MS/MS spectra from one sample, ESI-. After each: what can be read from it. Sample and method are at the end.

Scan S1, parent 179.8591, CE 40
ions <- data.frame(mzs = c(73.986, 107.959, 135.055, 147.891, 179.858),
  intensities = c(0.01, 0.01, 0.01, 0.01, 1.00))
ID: Likely inorganic or metal-containing ion. Confidence 0.65. It comes off at 15.2 min.

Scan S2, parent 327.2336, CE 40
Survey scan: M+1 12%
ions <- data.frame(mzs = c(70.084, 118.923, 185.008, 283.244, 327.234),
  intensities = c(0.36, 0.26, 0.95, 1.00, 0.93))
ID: Tentative composition C22H31O2-. May be an in-source fragment. It comes off at 1.0 min.

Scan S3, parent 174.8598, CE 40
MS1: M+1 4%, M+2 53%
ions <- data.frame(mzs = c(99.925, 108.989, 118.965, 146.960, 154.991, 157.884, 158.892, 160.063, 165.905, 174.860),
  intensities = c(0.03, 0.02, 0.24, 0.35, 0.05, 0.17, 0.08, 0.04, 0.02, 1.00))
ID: Likely inorganic or metal-containing ion. Confidence 0.80. It comes off at 0.8 min.

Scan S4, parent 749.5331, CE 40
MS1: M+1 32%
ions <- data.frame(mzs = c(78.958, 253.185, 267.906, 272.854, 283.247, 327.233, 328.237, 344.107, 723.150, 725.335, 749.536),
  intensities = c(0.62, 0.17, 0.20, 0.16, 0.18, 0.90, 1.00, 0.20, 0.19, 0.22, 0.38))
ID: Composition C43H75NO7P-; not identified further. The selected precursor is its M+1 isotope peak. It comes off at 7.7 min.

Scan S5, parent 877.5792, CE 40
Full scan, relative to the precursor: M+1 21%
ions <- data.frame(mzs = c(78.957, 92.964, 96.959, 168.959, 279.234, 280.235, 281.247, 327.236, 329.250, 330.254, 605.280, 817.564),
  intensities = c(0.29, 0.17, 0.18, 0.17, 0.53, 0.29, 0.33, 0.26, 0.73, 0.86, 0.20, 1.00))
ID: Composition C49H83NO10P-; not identified further. The selected precursor is its M+1 isotope peak. It comes off at 5.9 min.

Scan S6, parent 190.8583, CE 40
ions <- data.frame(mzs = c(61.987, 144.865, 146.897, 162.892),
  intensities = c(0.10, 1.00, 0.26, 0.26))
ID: Likely inorganic or metal-containing ion. Confidence 0.80. It comes off at 16.0 min.

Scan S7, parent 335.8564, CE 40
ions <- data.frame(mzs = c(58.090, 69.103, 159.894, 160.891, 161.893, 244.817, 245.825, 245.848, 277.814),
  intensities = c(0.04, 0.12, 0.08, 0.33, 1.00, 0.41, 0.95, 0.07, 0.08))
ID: Likely inorganic or metal-containing ion. Confidence 0.80. It comes off at 0.7 min.

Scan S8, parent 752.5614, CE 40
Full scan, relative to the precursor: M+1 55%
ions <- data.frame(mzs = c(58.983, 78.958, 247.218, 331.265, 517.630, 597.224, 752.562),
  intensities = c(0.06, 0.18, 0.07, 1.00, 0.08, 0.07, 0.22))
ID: Tentative composition C43H79NO7P-. Likely class: Glycerophospholipids. Confidence 0.59. It comes off at 10.0 min.

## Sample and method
Organism or sample type: Mus musculus
Acquired on: Thermo Q Exactive Plus Orbitrap
Preparation in this study: Heart tissue two-phase lipid extraction, dried and resuspended in acetonitrile/isopropanol/water. CSH C18 UHPLC, Q Exactive Plus, positive and negative ESI, full MS plus data-dependent MS/MS.
Method: negative ion mode, reversed phase C18
Genotype: hepatocyte-specific Fgf21 knockout (Alb-Cre)
Time: 8 weeks post-surgery
Material: heart
Treatment: transverse aortic constriction
Project: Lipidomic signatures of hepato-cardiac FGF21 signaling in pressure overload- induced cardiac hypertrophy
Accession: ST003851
